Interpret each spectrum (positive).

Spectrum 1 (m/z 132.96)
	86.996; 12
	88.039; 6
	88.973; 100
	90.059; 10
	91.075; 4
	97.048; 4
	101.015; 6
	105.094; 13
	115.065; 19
Likely inorganic or metal-containing ion. This scan alone may not settle the call. Confidence 0.78. RT = 3.6 min

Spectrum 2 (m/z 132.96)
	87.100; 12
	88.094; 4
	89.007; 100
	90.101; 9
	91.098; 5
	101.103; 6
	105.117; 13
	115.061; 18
Likely inorganic or metal-containing ion. This scan alone may not settle the call. Confidence 0.78. RT = 3.6 min

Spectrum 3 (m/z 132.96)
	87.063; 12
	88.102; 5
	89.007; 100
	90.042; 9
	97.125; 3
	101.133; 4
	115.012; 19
Likely inorganic or metal-containing ion. This scan alone may not settle the call. Confidence 0.78. RT = 3.7 min

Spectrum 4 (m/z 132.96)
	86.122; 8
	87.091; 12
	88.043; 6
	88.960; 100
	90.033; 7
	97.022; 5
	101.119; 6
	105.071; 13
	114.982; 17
Likely inorganic or metal-containing ion. Confidence 0.80. RT = 3.7 min

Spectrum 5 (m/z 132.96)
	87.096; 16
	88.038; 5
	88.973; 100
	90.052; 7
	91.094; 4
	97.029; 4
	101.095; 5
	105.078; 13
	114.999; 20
Likely inorganic or metal-containing ion. This scan alone may not settle the call. Confidence 0.78. RT = 3.7 min

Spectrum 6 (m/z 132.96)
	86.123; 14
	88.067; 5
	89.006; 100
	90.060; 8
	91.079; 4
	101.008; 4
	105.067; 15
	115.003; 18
Likely inorganic or metal-containing ion. This scan alone may not settle the call. Confidence 0.78. RT = 3.7 min

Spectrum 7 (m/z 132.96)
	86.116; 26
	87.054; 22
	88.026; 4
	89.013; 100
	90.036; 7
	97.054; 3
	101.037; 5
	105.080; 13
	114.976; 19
Likely inorganic or metal-containing ion. This scan alone may not settle the call. Confidence 0.78. RT = 3.7 min

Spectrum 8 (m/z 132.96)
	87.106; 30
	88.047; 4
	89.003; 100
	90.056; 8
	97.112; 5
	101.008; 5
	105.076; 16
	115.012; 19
Likely inorganic or metal-containing ion. This scan alone may not settle the call. Confidence 0.78. RT = 3.8 min

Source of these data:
MS platform: LTQ Orbitrap Velos (Thermo Scientific)
Preparation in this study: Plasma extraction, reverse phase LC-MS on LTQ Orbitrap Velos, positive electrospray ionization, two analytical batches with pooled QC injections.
Run type: pooled QC
Study: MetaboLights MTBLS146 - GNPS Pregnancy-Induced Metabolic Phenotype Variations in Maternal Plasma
Keywords: Homo sapiens
Repository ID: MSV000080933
